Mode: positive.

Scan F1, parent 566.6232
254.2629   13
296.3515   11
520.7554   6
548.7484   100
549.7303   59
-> Ion formula C38H80NO+; adduct and structure open. A better scan would help confirm this. Retention 70.5 min.

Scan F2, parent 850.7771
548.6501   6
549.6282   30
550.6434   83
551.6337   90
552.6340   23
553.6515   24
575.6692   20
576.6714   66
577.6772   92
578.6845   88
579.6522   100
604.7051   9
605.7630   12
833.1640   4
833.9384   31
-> Ion formula probably C53H102NO6+. The selected precursor is its M+2 isotope peak. Retention 70.7 min.

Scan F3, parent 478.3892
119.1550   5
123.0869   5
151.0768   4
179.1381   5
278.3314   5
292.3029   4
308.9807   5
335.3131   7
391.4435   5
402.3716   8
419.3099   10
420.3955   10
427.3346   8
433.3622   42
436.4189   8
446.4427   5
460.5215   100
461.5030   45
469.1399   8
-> Ion formula C29H52NO4+; adduct and structure open. A better scan would help confirm this. Much of the strong signal is not assigned to this ion. Retention 69.3 min.

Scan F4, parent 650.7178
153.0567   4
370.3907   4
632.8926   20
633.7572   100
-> Likely inorganic or metal-containing ion. A better scan would help confirm this. (p = 0.78). Retention 70.3 min.

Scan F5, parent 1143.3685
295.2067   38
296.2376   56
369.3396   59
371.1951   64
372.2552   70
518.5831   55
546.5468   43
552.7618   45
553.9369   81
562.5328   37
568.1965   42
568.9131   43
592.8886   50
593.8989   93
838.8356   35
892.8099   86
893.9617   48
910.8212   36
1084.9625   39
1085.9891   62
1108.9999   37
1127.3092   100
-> Likely siloxane background ion. A better scan would help confirm this. (p = 0.93). Retention 69.6 min.

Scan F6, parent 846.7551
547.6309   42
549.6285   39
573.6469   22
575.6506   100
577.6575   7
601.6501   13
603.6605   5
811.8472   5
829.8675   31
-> Ion formula probably C53H100NO6+. A better scan would help confirm this. Retention 70.0 min.

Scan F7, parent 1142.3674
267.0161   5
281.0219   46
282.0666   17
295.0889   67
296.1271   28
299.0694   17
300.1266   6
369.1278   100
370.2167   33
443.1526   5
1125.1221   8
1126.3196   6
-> Likely siloxane background ion. A better scan would help confirm this. (p = 0.93). Retention 69.4 min.

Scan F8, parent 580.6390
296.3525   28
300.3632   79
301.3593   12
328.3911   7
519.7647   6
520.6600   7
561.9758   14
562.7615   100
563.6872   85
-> Ion formula C39H82NO+; adduct and structure open. A better scan would help confirm this. Retention 69.4 min.

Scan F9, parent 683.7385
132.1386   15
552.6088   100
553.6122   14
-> Likely inorganic or metal-containing ion. (p = 0.80). Retention 69.5 min.

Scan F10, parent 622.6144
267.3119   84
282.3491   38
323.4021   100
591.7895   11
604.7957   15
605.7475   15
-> Ion formula probably C40H80NO3+. A better scan would help confirm this. Much of the strong signal is not assigned to this ion. Retention 69.1 min.

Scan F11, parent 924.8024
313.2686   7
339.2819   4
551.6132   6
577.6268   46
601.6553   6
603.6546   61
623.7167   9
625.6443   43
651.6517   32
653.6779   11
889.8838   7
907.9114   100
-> Ion formula C59H106NO6+; adduct and structure open. A better scan would help confirm this. Retention 70.7 min.

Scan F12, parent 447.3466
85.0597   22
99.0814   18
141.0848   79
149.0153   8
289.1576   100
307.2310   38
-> Ion formula probably C28H47O4+. A better scan would help confirm this. Much of the strong signal is not assigned to this ion. Retention 69.5 min.

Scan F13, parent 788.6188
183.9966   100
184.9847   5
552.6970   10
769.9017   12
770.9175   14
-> Ion formula probably C44H87NO8P+. A better scan would help confirm this. Much of the strong signal is not assigned to this ion. Retention 70.9 min.

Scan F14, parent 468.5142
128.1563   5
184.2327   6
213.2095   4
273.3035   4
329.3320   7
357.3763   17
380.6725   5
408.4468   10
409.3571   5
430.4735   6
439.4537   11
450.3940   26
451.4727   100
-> Ion formula probably C31H66NO+. Retention 70.2 min.

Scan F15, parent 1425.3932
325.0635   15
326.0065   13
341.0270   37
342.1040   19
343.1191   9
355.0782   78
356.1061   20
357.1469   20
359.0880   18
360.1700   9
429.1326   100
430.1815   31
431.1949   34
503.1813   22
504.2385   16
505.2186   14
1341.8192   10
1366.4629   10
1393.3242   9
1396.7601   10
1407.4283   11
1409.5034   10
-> Likely siloxane background ion. A better scan would help confirm this. (p = 0.93). Retention 71.0 min.

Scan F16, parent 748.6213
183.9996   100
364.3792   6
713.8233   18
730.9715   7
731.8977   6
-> Ion formula probably C42H87NO7P+. Retention 70.5 min.

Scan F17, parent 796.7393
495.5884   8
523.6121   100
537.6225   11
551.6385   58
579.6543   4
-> Ion formula probably C49H98NO6+. Retention 70.6 min.

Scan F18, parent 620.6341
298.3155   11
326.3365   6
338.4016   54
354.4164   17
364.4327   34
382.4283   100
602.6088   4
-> Ion formula C41H82NO2+; adduct and structure open. A better scan would help confirm this. Much of the strong signal is not assigned to this ion. Retention 71.0 min.

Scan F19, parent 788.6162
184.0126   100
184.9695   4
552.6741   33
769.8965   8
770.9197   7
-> Ion formula probably C44H87NO8P+. Likely class: Glycerophospholipids. (p = 0.75). Retention 69.8 min.

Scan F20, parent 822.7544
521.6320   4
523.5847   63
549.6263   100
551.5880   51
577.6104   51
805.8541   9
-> Ion formula C51H100NO6+; adduct and structure open. A better scan would help confirm this. Retention 70.6 min.

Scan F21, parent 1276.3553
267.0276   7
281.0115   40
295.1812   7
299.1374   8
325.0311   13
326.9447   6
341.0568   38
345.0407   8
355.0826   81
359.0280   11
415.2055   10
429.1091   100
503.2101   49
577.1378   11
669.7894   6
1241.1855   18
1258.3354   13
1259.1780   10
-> Likely siloxane background ion. A better scan would help confirm this. (p = 0.93). Retention 70.1 min.

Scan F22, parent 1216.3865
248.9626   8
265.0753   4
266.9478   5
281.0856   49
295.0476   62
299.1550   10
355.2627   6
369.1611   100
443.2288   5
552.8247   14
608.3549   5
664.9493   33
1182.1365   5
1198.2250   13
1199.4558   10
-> Likely siloxane background ion. A better scan would help confirm this. (p = 0.93). Retention 70.0 min.

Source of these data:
Organism or sample type: Homo sapiens
Acquired on: LTQ Orbitrap Velos
Method: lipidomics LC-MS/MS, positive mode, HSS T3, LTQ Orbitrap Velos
Material: primary lung fibroblasts
Treatment: icMERS-CoV infection
Time: 24 h
Project: Primary human fibroblasts lipidome response to an icMERS coronavirus
Accession: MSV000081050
